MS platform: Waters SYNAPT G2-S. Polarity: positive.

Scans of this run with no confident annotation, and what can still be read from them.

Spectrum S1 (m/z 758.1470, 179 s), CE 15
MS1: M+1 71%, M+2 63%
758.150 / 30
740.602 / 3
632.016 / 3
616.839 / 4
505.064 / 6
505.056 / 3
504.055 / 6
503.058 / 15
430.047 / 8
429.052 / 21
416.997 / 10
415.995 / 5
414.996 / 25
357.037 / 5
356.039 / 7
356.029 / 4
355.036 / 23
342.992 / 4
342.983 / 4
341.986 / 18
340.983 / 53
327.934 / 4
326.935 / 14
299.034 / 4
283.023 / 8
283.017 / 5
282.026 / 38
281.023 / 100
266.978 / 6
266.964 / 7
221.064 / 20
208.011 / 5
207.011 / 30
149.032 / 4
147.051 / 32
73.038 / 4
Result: Candidate ion formulas, none certain: C34H33NO17P+ (100% of fragment height).

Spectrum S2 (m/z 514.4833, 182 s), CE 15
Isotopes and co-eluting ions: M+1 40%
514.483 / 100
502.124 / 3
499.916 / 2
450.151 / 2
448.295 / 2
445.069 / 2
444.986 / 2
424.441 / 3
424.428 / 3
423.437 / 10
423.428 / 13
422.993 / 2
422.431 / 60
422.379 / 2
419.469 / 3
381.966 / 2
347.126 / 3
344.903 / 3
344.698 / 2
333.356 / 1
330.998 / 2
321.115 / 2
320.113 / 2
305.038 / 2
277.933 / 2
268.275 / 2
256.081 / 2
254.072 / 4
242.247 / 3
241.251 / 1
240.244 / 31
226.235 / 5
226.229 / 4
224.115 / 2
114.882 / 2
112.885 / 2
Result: Candidate ion formulas, none certain: C31H64NO4+ (54% of fragment height).

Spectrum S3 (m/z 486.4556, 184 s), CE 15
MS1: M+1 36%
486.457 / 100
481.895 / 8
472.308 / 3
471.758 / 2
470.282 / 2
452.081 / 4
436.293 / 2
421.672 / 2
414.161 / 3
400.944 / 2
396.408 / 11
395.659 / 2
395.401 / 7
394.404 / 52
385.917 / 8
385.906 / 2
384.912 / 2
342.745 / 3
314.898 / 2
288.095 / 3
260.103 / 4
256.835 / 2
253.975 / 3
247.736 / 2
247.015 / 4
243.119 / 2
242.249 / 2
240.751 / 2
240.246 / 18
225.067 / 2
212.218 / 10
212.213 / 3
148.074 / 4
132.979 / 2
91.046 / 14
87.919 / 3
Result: Candidate ion formulas, none certain: C29H60NO4+ (37% of fragment height).

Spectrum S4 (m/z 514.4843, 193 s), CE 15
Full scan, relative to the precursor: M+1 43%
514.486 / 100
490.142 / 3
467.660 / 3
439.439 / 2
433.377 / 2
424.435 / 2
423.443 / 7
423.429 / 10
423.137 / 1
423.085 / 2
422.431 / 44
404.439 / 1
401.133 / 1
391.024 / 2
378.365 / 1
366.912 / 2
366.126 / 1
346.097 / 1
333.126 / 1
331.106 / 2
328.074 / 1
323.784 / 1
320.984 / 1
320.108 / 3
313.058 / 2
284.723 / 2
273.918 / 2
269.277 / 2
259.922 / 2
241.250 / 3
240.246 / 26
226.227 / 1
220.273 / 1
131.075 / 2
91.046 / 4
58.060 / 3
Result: Candidate ion formulas, none certain: C31H64NO4+ (41% of fragment height).

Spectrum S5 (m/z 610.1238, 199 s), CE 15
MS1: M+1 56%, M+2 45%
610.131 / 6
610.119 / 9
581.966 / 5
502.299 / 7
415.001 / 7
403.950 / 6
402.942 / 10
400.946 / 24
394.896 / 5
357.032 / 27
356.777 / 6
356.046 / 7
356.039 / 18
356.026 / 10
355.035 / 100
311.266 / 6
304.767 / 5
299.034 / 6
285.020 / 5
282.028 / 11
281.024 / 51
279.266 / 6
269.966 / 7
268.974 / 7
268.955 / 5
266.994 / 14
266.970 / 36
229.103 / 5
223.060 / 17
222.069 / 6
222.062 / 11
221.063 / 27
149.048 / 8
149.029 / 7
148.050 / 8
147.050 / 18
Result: Candidate ion formulas, none certain: C26H28NO14S+ (100% of fragment height).

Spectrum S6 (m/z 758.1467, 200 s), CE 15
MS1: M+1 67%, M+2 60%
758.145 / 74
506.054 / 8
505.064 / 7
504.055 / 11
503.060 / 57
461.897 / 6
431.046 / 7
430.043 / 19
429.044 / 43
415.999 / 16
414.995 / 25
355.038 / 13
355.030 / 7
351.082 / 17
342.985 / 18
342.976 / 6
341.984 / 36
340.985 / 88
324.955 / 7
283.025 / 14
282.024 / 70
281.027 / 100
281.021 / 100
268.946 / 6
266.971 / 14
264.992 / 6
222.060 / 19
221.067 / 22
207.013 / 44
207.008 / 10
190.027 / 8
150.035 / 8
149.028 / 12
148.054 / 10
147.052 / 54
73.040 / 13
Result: Candidate ion formulas, none certain: C41H28NO14+ (97% of fragment height).

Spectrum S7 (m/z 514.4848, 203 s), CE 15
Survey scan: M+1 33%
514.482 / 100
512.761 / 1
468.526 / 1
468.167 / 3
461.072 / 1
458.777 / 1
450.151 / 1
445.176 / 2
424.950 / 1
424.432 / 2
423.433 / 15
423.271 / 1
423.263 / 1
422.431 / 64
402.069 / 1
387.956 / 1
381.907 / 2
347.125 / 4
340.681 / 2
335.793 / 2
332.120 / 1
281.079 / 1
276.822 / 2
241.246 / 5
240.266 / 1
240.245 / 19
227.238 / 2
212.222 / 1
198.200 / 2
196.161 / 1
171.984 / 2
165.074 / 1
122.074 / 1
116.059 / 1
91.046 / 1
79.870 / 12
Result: Candidate ion formulas, none certain: C31H64NO4+ (35% of fragment height).

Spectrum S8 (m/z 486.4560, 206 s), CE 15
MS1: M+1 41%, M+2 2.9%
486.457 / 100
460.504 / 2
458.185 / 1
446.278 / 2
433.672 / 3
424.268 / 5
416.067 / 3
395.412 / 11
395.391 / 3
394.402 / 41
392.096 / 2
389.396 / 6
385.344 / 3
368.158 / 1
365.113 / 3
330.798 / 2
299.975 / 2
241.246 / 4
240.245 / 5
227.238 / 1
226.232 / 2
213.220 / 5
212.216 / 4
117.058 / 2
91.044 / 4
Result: Candidate ion formulas, none certain: C29H60NO4+ (48% of fragment height).

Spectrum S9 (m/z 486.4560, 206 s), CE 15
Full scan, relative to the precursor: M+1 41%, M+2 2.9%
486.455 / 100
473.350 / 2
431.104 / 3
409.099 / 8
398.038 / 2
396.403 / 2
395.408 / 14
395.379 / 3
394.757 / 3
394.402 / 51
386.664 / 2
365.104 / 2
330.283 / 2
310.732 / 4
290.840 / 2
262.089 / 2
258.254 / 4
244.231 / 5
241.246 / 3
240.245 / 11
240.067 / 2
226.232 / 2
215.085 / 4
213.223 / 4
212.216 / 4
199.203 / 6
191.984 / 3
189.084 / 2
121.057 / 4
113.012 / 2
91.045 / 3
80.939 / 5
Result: Candidate ion formulas, none certain: C29H60NO4+ (47% of fragment height).

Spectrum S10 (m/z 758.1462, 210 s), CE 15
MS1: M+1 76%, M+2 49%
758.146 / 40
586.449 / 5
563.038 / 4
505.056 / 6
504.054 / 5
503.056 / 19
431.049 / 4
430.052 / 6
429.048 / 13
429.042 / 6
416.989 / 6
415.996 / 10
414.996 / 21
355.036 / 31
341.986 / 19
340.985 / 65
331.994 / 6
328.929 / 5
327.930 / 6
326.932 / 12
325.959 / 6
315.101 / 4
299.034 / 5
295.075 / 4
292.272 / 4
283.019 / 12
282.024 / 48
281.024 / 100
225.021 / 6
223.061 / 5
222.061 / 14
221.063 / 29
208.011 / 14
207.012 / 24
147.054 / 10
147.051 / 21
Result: Candidate ion formulas, none certain: C34H33NO17P+ (100% of fragment height).

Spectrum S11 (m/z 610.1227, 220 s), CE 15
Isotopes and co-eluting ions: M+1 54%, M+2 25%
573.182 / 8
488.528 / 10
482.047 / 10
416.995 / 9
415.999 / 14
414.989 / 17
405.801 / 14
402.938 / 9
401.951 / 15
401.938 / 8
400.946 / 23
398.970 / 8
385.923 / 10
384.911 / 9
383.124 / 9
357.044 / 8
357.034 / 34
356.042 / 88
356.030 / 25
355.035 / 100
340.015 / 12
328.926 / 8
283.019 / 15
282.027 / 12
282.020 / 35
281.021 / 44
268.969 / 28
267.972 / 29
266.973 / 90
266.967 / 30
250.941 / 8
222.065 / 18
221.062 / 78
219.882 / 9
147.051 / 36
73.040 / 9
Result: Candidate ion formulas, none certain: C26H28NO14S+ (97% of fragment height).

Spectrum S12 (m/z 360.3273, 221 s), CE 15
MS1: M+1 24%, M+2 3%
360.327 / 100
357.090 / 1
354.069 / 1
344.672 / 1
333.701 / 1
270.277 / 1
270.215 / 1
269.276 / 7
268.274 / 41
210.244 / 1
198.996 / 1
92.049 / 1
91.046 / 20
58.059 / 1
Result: Candidate ion formulas, none certain: C21H46NOS+ (58% of fragment height).

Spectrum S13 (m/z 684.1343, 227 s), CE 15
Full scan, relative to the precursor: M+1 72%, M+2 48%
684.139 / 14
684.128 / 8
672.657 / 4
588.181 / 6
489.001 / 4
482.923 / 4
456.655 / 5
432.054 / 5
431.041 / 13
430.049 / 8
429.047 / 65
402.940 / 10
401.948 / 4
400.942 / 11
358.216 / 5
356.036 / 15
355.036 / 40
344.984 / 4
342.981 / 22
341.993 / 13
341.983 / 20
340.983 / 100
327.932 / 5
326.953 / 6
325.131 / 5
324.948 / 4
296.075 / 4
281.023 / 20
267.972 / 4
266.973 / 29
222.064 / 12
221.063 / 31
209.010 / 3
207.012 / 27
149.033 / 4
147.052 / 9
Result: Candidate ion formulas, none certain: C32H30NO14S+ (100% of fragment height).

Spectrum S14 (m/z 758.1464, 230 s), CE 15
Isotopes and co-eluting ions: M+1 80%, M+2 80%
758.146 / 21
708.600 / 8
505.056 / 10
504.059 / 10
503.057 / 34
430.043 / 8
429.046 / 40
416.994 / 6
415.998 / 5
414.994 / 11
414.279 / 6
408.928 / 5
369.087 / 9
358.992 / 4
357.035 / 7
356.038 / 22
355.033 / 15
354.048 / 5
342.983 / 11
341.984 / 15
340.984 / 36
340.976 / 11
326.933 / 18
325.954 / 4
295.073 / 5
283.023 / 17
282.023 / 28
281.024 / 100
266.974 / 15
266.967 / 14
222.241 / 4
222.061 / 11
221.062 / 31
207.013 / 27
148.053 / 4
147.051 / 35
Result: Candidate ion formulas, none certain: C34H33NO17P+ (100% of fragment height); C34H32NO19+ (100% of fragment height).

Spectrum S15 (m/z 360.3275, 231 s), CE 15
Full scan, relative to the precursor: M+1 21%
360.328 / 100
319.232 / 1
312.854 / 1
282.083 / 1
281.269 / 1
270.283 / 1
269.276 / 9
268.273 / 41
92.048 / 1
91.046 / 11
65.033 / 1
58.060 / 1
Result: Candidate ion formulas, none certain: C24H42NO+ (42% of fragment height).

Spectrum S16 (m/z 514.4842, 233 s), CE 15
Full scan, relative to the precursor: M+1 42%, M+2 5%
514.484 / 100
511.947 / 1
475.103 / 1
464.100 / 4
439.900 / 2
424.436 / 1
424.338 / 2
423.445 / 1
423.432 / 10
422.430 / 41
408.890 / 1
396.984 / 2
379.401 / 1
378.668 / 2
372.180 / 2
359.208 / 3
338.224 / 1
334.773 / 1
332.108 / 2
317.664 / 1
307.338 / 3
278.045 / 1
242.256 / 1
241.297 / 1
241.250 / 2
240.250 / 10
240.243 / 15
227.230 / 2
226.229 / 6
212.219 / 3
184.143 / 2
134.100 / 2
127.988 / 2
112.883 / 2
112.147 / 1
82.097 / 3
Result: Candidate ion formulas, none certain: C31H64NO4+ (41% of fragment height).
